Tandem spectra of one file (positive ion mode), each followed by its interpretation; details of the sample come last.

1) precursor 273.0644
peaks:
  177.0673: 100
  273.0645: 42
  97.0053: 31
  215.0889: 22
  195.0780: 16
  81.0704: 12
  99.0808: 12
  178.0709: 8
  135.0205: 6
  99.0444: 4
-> Fragments with one fitting formula: 99.0808 C6H11O+, 81.0704 C6H9+. Retention 33 s.

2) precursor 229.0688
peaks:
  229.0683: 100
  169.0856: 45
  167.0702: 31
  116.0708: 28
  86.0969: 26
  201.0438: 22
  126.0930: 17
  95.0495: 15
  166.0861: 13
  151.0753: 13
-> Unassigned. Retention 39 s.

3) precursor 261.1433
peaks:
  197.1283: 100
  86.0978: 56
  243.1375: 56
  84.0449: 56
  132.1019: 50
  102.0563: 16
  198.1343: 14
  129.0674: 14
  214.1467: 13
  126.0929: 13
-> Neutral losses: CH2O2 + H2O to 197.1283, C5H7NO3 to 132.1019. Fragments with one fitting formula: 84.0449 C4H6NO+. Often a marker: 84.0449 (glutamate or glutamine fragment); isomers are possible. Retention 43 s.

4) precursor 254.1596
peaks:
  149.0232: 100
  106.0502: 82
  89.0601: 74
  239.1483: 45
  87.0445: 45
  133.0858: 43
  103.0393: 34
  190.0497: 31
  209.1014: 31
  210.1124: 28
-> Composition C10H24NO6+; not identified further. This scan alone may not settle the call. Confidence 0.95. Retention 45 s.

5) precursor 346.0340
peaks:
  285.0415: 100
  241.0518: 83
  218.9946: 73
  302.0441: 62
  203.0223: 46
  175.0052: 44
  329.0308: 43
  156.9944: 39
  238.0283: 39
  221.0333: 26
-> Likely iron adduct ion: FeC12H18O8+. Confidence 0.85. Retention 59 s.

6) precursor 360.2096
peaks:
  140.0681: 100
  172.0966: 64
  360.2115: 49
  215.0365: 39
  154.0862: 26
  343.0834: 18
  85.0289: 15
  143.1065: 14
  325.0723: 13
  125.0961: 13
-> Fragments with one fitting formula: 85.0289 C4H5O2+. Retention 61 s.

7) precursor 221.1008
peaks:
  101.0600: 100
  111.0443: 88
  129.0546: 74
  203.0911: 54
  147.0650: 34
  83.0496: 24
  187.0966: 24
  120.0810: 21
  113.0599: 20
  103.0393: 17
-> Tentative formulas, best first: C9H17O6+ (82% of fragment height). If C9H17O6+: main product ions: 203.0911 C9H15O5+, 129.0546 C6H9O3+, 111.0443 C6H7O2+, 101.0600 C5H9O2+. Neutral losses: H2O to 203.0911. Retention 65 s.

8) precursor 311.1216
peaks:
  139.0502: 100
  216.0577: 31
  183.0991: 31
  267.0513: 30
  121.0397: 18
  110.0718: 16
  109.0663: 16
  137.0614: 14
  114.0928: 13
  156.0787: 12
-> Fragments with one fitting formula: 139.0502 C6H7N2O2+. Retention 68 s.

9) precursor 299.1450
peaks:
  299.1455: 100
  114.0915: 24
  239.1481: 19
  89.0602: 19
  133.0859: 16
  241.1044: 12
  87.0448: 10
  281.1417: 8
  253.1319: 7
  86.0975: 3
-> Fragments with one fitting formula: 89.0602 C4H9O2+, 87.0448 C4H7O2+. Often a marker: 89.0602 (polyethylene glycol unit); isomers are possible. Retention 73 s.

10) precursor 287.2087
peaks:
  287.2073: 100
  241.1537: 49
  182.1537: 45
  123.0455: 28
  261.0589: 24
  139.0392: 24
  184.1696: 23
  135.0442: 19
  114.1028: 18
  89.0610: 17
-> Fragments with one fitting formula: 114.1028 C5H12N3+. Retention 74 s.

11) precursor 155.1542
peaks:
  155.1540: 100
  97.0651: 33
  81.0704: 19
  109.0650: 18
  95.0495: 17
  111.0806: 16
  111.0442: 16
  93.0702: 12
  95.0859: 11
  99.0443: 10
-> Fragments with one fitting formula: 95.0859 C7H11+, 81.0704 C6H9+. Retention 84 s.

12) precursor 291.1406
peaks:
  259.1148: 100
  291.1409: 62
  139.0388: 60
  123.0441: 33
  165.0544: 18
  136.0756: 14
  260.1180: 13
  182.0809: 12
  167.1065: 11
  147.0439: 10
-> Neutral losses: CH4O to 259.1148. Fragments with one fitting formula: 123.0441 C7H7O2+. Retention 91 s.

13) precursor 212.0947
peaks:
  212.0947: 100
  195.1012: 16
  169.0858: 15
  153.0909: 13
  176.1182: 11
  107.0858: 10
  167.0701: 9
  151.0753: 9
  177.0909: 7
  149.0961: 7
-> Neutral losses: HCl to 176.1182. Fragments with one fitting formula: 107.0858 C8H11+. Retention 95 s.

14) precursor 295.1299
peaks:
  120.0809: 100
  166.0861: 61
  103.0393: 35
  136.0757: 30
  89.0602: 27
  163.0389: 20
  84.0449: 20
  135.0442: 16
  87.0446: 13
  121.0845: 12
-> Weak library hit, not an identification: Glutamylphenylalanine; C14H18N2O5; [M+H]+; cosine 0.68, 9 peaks. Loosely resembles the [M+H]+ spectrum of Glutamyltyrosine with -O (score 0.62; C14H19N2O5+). Tentative formulas, best first: C14H19N2O5+ (84% of fragment height). Fragments with one fitting formula: 120.0809 C8H10N+, 103.0393 C4H7O3+, 89.0602 C4H9O2+, 87.0446 C4H7O2+, 84.0449 C4H6NO+. Often a marker: 120.0809 (phenylalanine immonium), 89.0602 (polyethylene glycol unit), 84.0449 (glutamate or glutamine fragment); isomers are possible. Retention 99 s.

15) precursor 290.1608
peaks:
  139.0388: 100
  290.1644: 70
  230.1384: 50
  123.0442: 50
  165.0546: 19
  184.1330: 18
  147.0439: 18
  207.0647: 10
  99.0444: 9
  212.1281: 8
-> Fragments with one fitting formula: 99.0444 C5H7O2+. Retention 123 s.

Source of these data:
Source given for the study: environmental samples
Acquired on: Q Exactive
Material: surface swab
Setting: roommates apartment
Extract: 50% ethanol swab
Project: MS Human Habitat Group 4
MassIVE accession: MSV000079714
